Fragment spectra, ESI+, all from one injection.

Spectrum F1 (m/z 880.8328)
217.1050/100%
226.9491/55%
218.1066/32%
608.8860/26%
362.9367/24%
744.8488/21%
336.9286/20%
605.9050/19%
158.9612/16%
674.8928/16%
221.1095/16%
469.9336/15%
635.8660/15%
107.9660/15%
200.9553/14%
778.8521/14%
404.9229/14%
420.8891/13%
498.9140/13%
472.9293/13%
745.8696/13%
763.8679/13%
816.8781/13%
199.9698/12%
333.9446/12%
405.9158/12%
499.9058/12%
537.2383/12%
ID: Best ion formula, uncertain: C55H110NO6+. Much of the strong signal is not assigned to this ion. It comes off at 11.9 min.

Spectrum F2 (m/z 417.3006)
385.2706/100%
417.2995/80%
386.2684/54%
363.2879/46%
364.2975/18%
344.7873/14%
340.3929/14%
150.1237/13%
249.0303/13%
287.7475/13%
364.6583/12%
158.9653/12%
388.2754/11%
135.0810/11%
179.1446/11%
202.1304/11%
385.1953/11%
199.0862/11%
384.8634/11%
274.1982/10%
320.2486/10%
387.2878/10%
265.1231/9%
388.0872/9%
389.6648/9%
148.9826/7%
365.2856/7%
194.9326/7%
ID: Likely formula C24H42O4 ([M+Na]+, ion C24H42NaO4+). A better scan would help confirm this. It comes off at 9.0 min.
Peak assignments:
  417.2995 C24H42NaO4+ precursor
  387.2878 C23H40NaO3+
  385.2706 C23H38NaO3+
  179.1446 C12H19O+
  135.0810 C9H11O+

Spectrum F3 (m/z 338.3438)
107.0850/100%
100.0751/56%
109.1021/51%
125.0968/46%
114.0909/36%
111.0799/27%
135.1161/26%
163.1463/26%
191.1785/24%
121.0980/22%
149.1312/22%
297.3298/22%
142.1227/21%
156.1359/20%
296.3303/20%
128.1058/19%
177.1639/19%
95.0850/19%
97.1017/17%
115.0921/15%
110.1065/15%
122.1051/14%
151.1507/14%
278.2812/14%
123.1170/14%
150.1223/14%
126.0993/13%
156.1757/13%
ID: Best ion formula, uncertain: C22H44NO+. It comes off at 9.2 min.
Peak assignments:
  296.3303 C20H42N+
  278.2812 C19H36N+
  177.1639 C13H21+
  163.1463 C12H19+
  156.1757 C10H22N+
  149.1312 C11H17+
  142.1227 C8H16NO+
  135.1161 C10H15+
  128.1058 C7H14NO+
  125.0968 C8H13O+
  123.1170 C9H15+
  114.0909 C6H12NO+
  111.0799 C7H11O+
  109.1021 C8H13+
  107.0850 C8H11+
  100.0751 C5H10NO+
  97.1017 C7H13+
  95.0850 C7H11+

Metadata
Sample origin: Acropora yongei
Instrument: maXis
Extract: 70% methanol
Material: coral tissue extract
Method: C18 UPLC, positive ESI, maXis Q-TOF
Project: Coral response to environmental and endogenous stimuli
Keywords: coral, bleaching, growth, ontogeny
